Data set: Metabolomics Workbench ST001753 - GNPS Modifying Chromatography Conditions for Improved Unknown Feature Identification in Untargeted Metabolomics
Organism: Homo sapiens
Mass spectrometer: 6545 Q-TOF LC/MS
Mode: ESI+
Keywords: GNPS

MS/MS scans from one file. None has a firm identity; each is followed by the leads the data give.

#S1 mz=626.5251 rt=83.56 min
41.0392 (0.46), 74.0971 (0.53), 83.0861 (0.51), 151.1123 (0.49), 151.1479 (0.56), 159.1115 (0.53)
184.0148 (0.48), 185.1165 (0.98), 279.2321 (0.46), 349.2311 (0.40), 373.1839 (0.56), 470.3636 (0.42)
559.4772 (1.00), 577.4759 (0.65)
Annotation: By mass alone: 151.1479 C11H19+, 151.1123 C10H15O+, 83.0861 C6H11+, 74.0971 C4H12N+, 41.0392 C3H5+.

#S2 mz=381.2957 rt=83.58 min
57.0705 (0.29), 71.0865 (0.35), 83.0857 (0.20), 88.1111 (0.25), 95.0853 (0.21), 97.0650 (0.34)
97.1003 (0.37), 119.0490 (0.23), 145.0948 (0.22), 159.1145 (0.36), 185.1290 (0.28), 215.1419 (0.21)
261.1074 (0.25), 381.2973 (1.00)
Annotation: By mass alone: 97.1003 C7H13+, 95.0853 C7H11+, 88.1111 C5H14N+, 83.0857 C6H11+, 71.0865 C5H11+, 57.0705 C4H9+.

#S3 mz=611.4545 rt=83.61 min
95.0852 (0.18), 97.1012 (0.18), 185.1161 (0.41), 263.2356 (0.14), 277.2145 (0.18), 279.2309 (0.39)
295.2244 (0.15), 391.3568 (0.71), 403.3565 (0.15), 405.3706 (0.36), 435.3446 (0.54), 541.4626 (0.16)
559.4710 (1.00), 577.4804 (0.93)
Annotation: By mass alone: 97.1012 C7H13+, 95.0852 C7H11+.

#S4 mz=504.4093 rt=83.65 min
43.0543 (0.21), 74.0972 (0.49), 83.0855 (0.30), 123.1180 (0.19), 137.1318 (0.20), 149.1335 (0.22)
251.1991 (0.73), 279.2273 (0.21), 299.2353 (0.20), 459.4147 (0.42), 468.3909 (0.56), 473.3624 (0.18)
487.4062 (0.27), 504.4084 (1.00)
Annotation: By mass alone: 149.1335 C11H17+, 137.1318 C10H17+, 83.0855 C6H11+, 74.0972 C4H12N+, 43.0543 C3H7+.

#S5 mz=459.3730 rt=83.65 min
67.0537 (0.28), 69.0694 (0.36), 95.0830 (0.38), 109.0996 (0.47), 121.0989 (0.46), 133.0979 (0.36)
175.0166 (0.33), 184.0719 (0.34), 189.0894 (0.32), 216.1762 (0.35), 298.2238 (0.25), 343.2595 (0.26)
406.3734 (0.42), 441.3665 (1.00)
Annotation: By mass alone: 69.0694 C5H9+, 67.0537 C5H7+.

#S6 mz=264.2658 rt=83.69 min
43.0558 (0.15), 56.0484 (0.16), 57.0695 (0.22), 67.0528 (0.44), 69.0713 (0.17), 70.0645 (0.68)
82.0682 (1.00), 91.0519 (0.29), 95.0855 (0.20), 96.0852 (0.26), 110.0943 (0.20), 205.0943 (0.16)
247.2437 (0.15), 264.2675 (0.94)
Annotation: By mass alone: 57.0695 C4H9+, 56.0484 C3H6N+.

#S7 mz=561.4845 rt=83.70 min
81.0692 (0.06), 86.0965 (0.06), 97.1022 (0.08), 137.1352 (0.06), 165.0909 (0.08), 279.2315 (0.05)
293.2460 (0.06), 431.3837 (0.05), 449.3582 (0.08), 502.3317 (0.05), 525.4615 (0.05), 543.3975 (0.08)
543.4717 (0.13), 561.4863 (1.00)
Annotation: Precursor loses H2O to 543.4717, 2 H2O to 525.4615. By mass alone: 97.1022 C7H13+, 86.0965 C5H12N+, 81.0692 C6H9+. Often a marker: 86.0965 (leucine or isoleucine immonium); isomers are possible.

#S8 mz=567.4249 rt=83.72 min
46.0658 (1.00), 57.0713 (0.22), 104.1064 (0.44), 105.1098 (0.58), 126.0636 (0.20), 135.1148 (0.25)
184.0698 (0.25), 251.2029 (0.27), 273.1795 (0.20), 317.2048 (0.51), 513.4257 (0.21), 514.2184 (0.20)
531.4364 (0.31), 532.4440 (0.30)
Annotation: By mass alone: 104.1064 C5H14NO+, 46.0658 C2H8N+. Often a marker: 104.1064 (choline); isomers are possible.

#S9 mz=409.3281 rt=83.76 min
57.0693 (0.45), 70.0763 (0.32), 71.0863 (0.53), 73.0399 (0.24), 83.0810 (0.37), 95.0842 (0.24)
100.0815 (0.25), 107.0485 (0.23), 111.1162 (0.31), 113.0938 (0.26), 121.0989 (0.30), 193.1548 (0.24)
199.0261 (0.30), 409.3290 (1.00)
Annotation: By mass alone: 111.1162 C8H15+, 73.0399 C2H5N2O+, 71.0863 C5H11+, 57.0693 C4H9+.

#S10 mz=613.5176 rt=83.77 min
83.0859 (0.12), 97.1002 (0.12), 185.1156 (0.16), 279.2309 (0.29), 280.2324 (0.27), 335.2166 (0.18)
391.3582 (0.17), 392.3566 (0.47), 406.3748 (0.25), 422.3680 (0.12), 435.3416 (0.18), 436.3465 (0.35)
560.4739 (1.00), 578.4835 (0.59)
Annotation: By mass alone: 97.1002 C7H13+, 83.0859 C6H11+.

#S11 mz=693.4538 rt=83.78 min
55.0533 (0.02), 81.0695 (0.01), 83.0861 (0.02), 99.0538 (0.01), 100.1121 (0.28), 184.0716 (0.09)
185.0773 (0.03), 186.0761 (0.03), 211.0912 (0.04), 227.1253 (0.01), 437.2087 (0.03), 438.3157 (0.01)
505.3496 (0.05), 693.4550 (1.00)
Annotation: By mass alone: 100.1121 C6H14N+, 83.0861 C6H11+, 55.0533 C4H7+.

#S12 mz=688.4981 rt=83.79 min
92.0686 (0.07), 126.0991 (0.08), 171.1004 (0.25) [C9H15O3+], 184.0702 (0.12), 227.1271 (0.72) [C12H19O4+], 228.1275 (0.07)
397.2219 (1.00), 398.2250 (0.09), 415.2323 (0.44) [C21H35O8+], 416.2344 (0.10), 483.3672 (0.71) [C28H51O6+], 484.3719 (0.07)
653.4587 (0.38) [C37H65O9+ (loss of H2O + NH3)], 688.4922 (0.14) [precursor]
Annotation: Ion formula C37H70NO10+; adduct and structure open. Class: Glycerolipids. (p = 0.96)

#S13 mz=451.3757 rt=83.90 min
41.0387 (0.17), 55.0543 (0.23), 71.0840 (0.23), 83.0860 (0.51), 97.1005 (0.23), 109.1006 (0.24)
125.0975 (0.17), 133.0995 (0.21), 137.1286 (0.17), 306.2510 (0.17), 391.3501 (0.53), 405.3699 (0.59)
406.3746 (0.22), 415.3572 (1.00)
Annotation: Precursor loses CH2O2 to 405.3699. By mass alone: 109.1006 C8H13+, 97.1005 C7H13+, 83.0860 C6H11+, 55.0543 C4H7+, 41.0387 C3H5+.

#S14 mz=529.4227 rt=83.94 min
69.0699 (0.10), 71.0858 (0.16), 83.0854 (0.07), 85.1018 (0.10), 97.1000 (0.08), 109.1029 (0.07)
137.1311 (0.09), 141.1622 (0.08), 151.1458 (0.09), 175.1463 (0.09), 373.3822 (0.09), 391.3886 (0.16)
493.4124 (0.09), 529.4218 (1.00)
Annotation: By mass alone: 97.1000 C7H13+, 85.1018 C6H13+, 83.0854 C6H11+, 71.0858 C5H11+, 69.0699 C5H9+.

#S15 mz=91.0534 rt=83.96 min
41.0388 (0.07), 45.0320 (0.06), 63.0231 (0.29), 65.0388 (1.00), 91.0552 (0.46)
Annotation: Precursor loses C2H4 to 63.0231. Formula candidates: C7H7+ 0.68. Under C7H7+: fragment formulas: 65.0388 C5H5+, 63.0231 C5H3+, 41.0388 C3H5+.
